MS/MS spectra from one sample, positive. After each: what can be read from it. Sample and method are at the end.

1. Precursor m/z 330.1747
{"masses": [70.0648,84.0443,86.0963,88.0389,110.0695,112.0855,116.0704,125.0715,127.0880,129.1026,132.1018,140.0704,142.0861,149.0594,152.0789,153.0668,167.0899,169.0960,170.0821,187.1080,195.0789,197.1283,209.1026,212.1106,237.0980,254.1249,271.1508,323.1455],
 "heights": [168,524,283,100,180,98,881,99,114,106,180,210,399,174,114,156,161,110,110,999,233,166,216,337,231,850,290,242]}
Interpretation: Fragments with one fitting formula: 142.0861 C7H12NO2+, 140.0704 C7H10NO2+, 132.1018 C6H14NO2+, 129.1026 C6H13N2O+, 125.0715 C6H9N2O+, 116.0704 C5H10NO2+, 88.0389 C3H6NO2+, 86.0963 C5H12N+, 84.0443 C4H6NO+, 70.0648 C4H8N+. Commonly read as 86.0963 (leucine or isoleucine immonium), 84.0443 (glutamate or glutamine fragment), 70.0648 (proline immonium), though other structures fit. Retention time: 1.0 min.

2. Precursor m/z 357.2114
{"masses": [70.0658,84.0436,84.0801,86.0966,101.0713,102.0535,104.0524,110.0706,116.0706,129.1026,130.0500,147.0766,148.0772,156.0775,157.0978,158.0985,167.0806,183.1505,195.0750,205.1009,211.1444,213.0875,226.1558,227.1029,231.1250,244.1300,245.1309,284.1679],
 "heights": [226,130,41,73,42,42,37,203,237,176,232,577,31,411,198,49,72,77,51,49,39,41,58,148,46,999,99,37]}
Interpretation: Fragments with one fitting formula: 157.0978 C7H13N2O2+, 147.0766 C5H11N2O3+, 130.0500 C5H8NO3+, 129.1026 C6H13N2O+, 116.0706 C5H10NO2+, 86.0966 C5H12N+, 70.0658 C4H8N+. Commonly read as 70.0658 (proline immonium), though other structures fit. Retention time: 1.0 min.

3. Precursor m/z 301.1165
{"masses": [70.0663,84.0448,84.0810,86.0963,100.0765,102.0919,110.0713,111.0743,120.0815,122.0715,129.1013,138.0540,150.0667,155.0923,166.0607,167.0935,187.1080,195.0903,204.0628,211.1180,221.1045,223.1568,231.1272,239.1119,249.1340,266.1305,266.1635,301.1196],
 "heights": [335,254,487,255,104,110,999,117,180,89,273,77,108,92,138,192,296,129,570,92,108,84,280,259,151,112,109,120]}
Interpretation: Best ion formula, uncertain: C14H18N2NaO4+. Retention time: 1.1 min.
Candidates for C14H18N2O4 [M+Na]+, with the chance of each: prolyltyrosine, O=C(O)C(Cc1ccc(O)cc1)NC(=O)C1CCCN1: 0.15; none of these: 0.85
Annotated peaks: 84.0448 C4H6NO+; 84.0810 C5H10N+; 86.0963 C5H12N+; 100.0765 C5H10NO+; 102.0919 C5H12NO+; 120.0815 C8H10N+; 129.1013 C6H13N2O+; 150.0667 C9H10O2+•; 167.0935 C9H13NO2+•; 187.1080 C8H15N2O3+; 195.0903 C11H12N2Na+; 204.0628 C9H11NNaO3+; 221.1045 C13H14N2Na+; 301.1196 C14H18N2NaO4+ (precursor)

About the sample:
Source given for the study: food metagenome
MS platform: maXis
Preparation in this study: Foods extracted in ethanol; C18 reversed-phase UHPLC on a Bruker maXis Impact, positive polarity LC-MS/MS.
Run details: extract: ethanol; dose: 1x dilution; material: food; method: C18 RP-UHPLC, positive mode, maXis Impact
Dataset: FOOD Project - Plate 1
